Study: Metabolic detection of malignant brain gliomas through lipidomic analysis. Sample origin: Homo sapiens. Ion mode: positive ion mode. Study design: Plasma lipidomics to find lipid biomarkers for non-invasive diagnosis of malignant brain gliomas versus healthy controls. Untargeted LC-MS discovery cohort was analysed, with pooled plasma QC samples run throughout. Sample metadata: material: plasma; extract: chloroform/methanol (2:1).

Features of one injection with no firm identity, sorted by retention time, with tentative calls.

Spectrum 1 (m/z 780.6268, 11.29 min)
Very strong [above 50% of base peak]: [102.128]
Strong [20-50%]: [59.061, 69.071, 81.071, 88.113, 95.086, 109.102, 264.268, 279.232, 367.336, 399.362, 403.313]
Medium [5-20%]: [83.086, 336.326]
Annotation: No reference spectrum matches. No formula scored well. Low-mass fragments fit 109.102 C8H13+, 102.128 C6H16N+, 95.086 C7H11+, 88.113 C5H14N+, 83.086 C6H11+, 81.071 C6H9+, 69.071 C5H9+, 59.061 C2H7N2+.

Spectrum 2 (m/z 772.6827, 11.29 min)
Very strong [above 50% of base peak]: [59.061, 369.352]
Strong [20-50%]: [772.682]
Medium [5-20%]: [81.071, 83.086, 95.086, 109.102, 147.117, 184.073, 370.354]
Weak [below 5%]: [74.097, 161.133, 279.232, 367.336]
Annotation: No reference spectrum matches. No formula scored well. Low-mass fragments fit 147.117 C11H15+, 109.102 C8H13+, 95.086 C7H11+, 83.086 C6H11+, 81.071 C6H9+, 59.061 C2H7N2+.

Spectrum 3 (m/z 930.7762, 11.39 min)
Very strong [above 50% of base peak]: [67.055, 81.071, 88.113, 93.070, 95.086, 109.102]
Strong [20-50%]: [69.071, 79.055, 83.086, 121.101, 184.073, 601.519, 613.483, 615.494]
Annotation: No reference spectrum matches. No formula scored well. Low-mass fragments fit 121.101 C9H13+, 109.102 C8H13+, 95.086 C7H11+, 93.070 C7H9+, 88.113 C5H14N+, 83.086 C6H11+, 81.071 C6H9+, 79.055 C6H7+, 69.071 C5H9+, 67.055 C5H7+.

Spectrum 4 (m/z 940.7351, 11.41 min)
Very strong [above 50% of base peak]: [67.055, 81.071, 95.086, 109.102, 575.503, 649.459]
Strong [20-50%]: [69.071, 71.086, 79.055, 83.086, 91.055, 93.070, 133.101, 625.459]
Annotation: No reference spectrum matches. No formula scored well. Low-mass fragments fit 133.101 C10H13+, 109.102 C8H13+, 95.086 C7H11+, 93.070 C7H9+, 91.055 C7H7+, 83.086 C6H11+, 81.071 C6H9+, 79.055 C6H7+, 71.086 C5H11+, 69.071 C5H9+, 67.055 C5H7+.

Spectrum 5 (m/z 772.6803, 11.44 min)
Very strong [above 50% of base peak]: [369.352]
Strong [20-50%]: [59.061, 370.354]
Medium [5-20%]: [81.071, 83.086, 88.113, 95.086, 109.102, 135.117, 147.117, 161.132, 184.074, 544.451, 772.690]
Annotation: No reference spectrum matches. No formula scored well. Low-mass fragments fit 135.117 C10H15+, 109.102 C8H13+, 95.086 C7H11+, 88.113 C5H14N+, 83.086 C6H11+, 81.071 C6H9+, 59.061 C2H7N2+.

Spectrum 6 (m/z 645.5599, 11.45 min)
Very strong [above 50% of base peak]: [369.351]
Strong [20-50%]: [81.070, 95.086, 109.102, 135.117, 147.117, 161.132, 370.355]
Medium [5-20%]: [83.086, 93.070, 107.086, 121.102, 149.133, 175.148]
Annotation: Probably CE 18:4, C45H72O2, as [M+H]+.
Peak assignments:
m/z 81.070 C6H9+
m/z 83.086 C6H11+
m/z 93.070 C7H9+
m/z 95.086 C7H11+
m/z 107.086 C8H11+
m/z 109.102 C8H13+
m/z 121.102 C9H13+
m/z 135.117 C10H15+
m/z 147.117 C11H15+
m/z 149.133 C11H17+
m/z 161.132 C12H17+
m/z 175.148 C13H19+
m/z 369.351 C27H45+

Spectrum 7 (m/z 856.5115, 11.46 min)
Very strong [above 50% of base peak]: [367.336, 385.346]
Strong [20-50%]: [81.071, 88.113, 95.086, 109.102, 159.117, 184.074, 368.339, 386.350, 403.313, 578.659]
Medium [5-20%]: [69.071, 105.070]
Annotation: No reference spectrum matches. No formula scored well. Low-mass fragments fit 109.102 C8H13+, 105.070 C8H9+, 95.086 C7H11+, 88.113 C5H14N+, 81.071 C6H9+, 69.071 C5H9+.

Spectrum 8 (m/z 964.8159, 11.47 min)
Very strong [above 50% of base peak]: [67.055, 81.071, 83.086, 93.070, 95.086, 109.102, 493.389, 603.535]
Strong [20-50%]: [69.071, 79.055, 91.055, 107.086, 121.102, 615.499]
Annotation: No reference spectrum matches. No formula scored well. Low-mass fragments fit 121.102 C9H13+, 109.102 C8H13+, 107.086 C8H11+, 95.086 C7H11+, 93.070 C7H9+, 91.055 C7H7+, 83.086 C6H11+, 81.071 C6H9+, 79.055 C6H7+, 69.071 C5H9+, 67.055 C5H7+.

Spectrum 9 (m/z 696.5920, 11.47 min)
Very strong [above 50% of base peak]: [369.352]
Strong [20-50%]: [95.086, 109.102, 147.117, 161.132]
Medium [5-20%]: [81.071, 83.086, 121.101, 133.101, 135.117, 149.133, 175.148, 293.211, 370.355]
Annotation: Likely formula C45H74O4 ([M+NH4]+, ion C45H78NO4+). Likely class: Steroids and steroid derivatives.
Peak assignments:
m/z 81.071 C6H9+
m/z 83.086 C6H11+
m/z 95.086 C7H11+
m/z 109.102 C8H13+
m/z 121.101 C9H13+
m/z 133.101 C10H13+
m/z 135.117 C10H15+
m/z 147.117 C11H15+
m/z 149.133 C11H17+
m/z 161.132 C12H17+
m/z 175.148 C13H19+
m/z 293.211 C18H29O3+
m/z 369.352 C27H45+

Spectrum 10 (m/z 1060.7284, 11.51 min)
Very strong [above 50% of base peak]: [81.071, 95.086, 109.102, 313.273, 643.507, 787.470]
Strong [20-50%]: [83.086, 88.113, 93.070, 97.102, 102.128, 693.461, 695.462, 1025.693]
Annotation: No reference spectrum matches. No formula scored well. Precursor loses H2O + NH3 to 1025.693. Low-mass fragments fit 109.102 C8H13+, 102.128 C6H16N+, 97.102 C7H13+, 95.086 C7H11+, 93.070 C7H9+, 88.113 C5H14N+, 83.086 C6H11+, 81.071 C6H9+.

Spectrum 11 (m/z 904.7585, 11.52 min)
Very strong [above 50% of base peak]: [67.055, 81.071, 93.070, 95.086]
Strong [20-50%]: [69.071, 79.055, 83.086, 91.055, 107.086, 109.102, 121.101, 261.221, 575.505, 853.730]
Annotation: Ion formula probably C55H102NO8+. A better scan would help confirm this.
Peak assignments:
m/z 67.055 C5H7+
m/z 69.071 C5H9+
m/z 79.055 C6H7+
m/z 81.071 C6H9+
m/z 83.086 C6H11+
m/z 91.055 C7H7+
m/z 93.070 C7H9+
m/z 95.086 C7H11+
m/z 107.086 C8H11+
m/z 109.102 C8H13+
m/z 121.101 C9H13+
m/z 261.221 C18H29O+
m/z 575.505 C37H67O4+

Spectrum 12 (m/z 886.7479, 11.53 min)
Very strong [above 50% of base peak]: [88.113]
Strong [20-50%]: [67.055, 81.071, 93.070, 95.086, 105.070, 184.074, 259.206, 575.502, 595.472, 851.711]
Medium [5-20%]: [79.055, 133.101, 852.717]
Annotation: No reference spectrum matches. No formula scored well. Precursor loses H2O + NH3 to 851.711. Low-mass fragments fit 133.101 C10H13+, 105.070 C8H9+, 95.086 C7H11+, 93.070 C7H9+, 88.113 C5H14N+, 81.071 C6H9+, 79.055 C6H7+, 67.055 C5H7+.

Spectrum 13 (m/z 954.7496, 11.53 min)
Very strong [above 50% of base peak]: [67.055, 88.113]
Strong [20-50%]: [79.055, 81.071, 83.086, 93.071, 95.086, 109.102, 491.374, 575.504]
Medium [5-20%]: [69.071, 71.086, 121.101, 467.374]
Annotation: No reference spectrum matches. No formula scored well. Low-mass fragments fit 121.101 C9H13+, 109.102 C8H13+, 95.086 C7H11+, 93.071 C7H9+, 88.113 C5H14N+, 83.086 C6H11+, 81.071 C6H9+, 79.055 C6H7+, 71.086 C5H11+, 69.071 C5H9+, 67.055 C5H7+.

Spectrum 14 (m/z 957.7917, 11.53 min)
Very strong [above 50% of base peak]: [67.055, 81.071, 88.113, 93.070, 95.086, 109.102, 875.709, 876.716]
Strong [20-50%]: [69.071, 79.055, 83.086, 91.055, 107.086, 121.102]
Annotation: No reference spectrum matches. No formula scored well. Low-mass fragments fit 121.102 C9H13+, 109.102 C8H13+, 107.086 C8H11+, 95.086 C7H11+, 93.070 C7H9+, 91.055 C7H7+, 88.113 C5H14N+, 83.086 C6H11+, 81.071 C6H9+, 79.055 C6H7+, 69.071 C5H9+, 67.055 C5H7+.

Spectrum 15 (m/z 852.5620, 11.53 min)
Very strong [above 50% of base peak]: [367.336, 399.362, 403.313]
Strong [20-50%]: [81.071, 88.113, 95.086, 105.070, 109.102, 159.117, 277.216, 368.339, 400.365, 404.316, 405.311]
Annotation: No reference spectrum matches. No formula scored well. Low-mass fragments fit 109.102 C8H13+, 105.070 C8H9+, 95.086 C7H11+, 88.113 C5H14N+, 81.071 C6H9+.

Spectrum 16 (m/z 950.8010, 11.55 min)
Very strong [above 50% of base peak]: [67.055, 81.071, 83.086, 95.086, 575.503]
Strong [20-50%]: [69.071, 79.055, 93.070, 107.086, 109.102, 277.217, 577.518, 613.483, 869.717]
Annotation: Ion formula probably C57H108NO9+. Another ion of the same compound would help confirm this.
Peak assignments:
m/z 67.055 C5H7+
m/z 69.071 C5H9+
m/z 79.055 C6H7+
m/z 81.071 C6H9+
m/z 83.086 C6H11+
m/z 93.070 C7H9+
m/z 95.086 C7H11+
m/z 107.086 C8H11+
m/z 109.102 C8H13+
m/z 277.217 C18H29O2+
m/z 575.503 C37H67O4+
m/z 577.518 C37H69O4+

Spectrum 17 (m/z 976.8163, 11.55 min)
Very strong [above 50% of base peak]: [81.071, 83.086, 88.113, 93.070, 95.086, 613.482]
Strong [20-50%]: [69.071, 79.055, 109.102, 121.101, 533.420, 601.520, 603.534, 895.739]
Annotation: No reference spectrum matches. No formula scored well. Low-mass fragments fit 121.101 C9H13+, 109.102 C8H13+, 95.086 C7H11+, 93.070 C7H9+, 88.113 C5H14N+, 83.086 C6H11+, 81.071 C6H9+, 79.055 C6H7+, 69.071 C5H9+.

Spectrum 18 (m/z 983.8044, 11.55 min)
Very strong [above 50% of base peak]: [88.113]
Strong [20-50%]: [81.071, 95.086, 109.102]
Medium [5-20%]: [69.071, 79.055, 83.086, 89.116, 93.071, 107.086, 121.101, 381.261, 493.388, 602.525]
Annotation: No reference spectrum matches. No formula scored well. Low-mass fragments fit 121.101 C9H13+, 109.102 C8H13+, 107.086 C8H11+, 95.086 C7H11+, 93.071 C7H9+, 88.113 C5H14N+, 83.086 C6H11+, 81.071 C6H9+, 79.055 C6H7+, 69.071 C5H9+.

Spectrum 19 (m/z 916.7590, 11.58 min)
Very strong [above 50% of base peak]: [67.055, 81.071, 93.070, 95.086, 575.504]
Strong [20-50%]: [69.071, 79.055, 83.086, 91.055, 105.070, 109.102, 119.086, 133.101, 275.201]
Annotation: Ion formula probably C56H102NO8+.
Peak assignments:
m/z 67.055 C5H7+
m/z 69.071 C5H9+
m/z 79.055 C6H7+
m/z 81.071 C6H9+
m/z 83.086 C6H11+
m/z 91.055 C7H7+
m/z 93.070 C7H9+
m/z 95.086 C7H11+
m/z 105.070 C8H9+
m/z 109.102 C8H13+
m/z 119.086 C9H11+
m/z 133.101 C10H13+
m/z 275.201 C18H27O2+
m/z 575.504 C37H67O4+

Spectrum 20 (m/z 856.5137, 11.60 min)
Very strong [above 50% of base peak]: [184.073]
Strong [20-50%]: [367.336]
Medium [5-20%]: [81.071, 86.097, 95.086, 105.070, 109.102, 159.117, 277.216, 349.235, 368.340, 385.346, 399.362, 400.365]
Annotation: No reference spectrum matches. No formula scored well. Low-mass fragments fit 159.117 C12H15+, 109.102 C8H13+, 105.070 C8H9+, 95.086 C7H11+, 86.097 C5H12N+, 81.071 C6H9+.

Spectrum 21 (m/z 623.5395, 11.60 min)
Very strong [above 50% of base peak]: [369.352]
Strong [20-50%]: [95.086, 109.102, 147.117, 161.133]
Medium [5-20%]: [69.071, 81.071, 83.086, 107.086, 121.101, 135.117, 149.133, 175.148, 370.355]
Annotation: Tentatively the lipid CE 15:2;O (C42H70O3, [M+H]+).
Peak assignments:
m/z 69.071 C5H9+
m/z 81.071 C6H9+
m/z 83.086 C6H11+
m/z 95.086 C7H11+
m/z 107.086 C8H11+
m/z 109.102 C8H13+
m/z 121.101 C9H13+
m/z 135.117 C10H15+
m/z 147.117 C11H15+
m/z 149.133 C11H17+
m/z 161.133 C12H17+
m/z 175.148 C13H19+
m/z 369.352 C27H45+

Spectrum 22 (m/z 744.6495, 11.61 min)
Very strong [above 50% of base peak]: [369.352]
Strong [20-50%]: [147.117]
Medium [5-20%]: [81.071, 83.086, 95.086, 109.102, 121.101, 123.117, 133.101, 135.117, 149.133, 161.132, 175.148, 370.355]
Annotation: Likely formula C47H82O5 ([M+NH4]+, ion C47H86NO5+).
Peak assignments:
m/z 81.071 C6H9+
m/z 83.086 C6H11+
m/z 95.086 C7H11+
m/z 109.102 C8H13+
m/z 121.101 C9H13+
m/z 123.117 C9H15+
m/z 133.101 C10H13+
m/z 135.117 C10H15+
m/z 147.117 C11H15+
m/z 149.133 C11H17+
m/z 161.132 C12H17+
m/z 175.148 C13H19+
m/z 369.352 C27H45+

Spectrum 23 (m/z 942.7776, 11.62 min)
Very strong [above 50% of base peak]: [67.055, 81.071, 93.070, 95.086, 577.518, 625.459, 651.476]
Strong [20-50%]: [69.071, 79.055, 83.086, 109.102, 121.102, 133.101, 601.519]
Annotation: Ion formula probably C56H105NNaO8+. Another ion of the same compound would help confirm this.
Peak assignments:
m/z 67.055 C5H7+
m/z 69.071 C5H9+
m/z 79.055 C6H7+
m/z 81.071 C6H9+
m/z 83.086 C6H11+
m/z 93.070 C7H9+
m/z 95.086 C7H11+
m/z 109.102 C8H13+
m/z 121.102 C9H13+
m/z 133.101 C10H13+

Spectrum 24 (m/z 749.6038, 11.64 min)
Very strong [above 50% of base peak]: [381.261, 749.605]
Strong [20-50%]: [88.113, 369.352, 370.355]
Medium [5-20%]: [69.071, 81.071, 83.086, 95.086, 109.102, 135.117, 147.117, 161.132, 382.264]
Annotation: Likely formula C47H82O5 ([M+Na]+, ion C47H82NaO5+). Another ion of the same compound would help confirm this.
Peak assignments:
m/z 69.071 C5H9+
m/z 81.071 C6H9+
m/z 83.086 C6H11+
m/z 95.086 C7H11+
m/z 109.102 C8H13+
m/z 135.117 C10H15+
m/z 147.117 C11H15+
m/z 161.132 C12H17+
m/z 749.605 C47H82NaO5+ (precursor)

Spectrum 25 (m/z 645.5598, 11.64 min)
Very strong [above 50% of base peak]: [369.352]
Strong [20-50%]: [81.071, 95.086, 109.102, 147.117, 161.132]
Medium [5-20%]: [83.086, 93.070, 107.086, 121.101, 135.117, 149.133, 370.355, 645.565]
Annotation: Ion formula probably C40H78KO3+. Another ion of the same compound would help confirm this.
Peak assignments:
m/z 81.071 C6H9+
m/z 83.086 C6H11+
m/z 93.070 C7H9+
m/z 95.086 C7H11+
m/z 107.086 C8H11+
m/z 109.102 C8H13+
m/z 121.101 C9H13+
m/z 135.117 C10H15+
m/z 147.117 C11H15+
m/z 149.133 C11H17+
m/z 161.132 C12H17+
m/z 645.565 C40H78KO3+ (precursor)

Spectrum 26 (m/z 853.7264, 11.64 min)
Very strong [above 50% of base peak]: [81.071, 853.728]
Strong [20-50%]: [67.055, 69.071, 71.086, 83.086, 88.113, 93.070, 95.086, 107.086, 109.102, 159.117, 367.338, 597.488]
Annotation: Ion formula probably C53H98NaO6+. A better scan would help confirm this.
Peak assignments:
m/z 67.055 C5H7+
m/z 69.071 C5H9+
m/z 71.086 C5H11+
m/z 81.071 C6H9+
m/z 83.086 C6H11+
m/z 93.070 C7H9+
m/z 95.086 C7H11+
m/z 107.086 C8H11+
m/z 109.102 C8H13+
m/z 159.117 C12H15+
m/z 597.488 C37H66NaO4+
m/z 853.728 C53H98NaO6+ (precursor)

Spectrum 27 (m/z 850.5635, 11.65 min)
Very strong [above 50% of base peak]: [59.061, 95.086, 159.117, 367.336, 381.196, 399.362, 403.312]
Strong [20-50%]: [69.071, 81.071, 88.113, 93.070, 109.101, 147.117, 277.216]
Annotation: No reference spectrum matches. No formula scored well. Low-mass fragments fit 159.117 C12H15+, 147.117 C11H15+, 109.101 C8H13+, 95.086 C7H11+, 93.070 C7H9+, 88.113 C5H14N+, 81.071 C6H9+, 69.071 C5H9+, 59.061 C2H7N2+.

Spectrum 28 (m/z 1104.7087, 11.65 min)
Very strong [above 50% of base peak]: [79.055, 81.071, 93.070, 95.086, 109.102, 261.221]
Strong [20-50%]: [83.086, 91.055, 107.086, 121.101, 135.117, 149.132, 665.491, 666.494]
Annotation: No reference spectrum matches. No formula scored well. Low-mass fragments fit 135.117 C10H15+, 121.101 C9H13+, 109.102 C8H13+, 107.086 C8H11+, 95.086 C7H11+, 93.070 C7H9+, 91.055 C7H7+, 83.086 C6H11+, 81.071 C6H9+, 79.055 C6H7+.

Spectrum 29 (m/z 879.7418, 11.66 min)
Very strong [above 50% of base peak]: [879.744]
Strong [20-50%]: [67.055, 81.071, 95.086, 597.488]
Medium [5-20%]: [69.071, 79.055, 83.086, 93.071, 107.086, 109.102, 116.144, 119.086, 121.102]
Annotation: Likely formula C55H100O6 ([M+Na]+, ion C55H100NaO6+). Likely class: Glycerolipids.
Peak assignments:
m/z 67.055 C5H7+
m/z 69.071 C5H9+
m/z 79.055 C6H7+
m/z 81.071 C6H9+
m/z 83.086 C6H11+
m/z 93.071 C7H9+
m/z 95.086 C7H11+
m/z 107.086 C8H11+
m/z 109.102 C8H13+
m/z 119.086 C9H11+
m/z 121.102 C9H13+
m/z 879.744 C55H100NaO6+ (precursor)
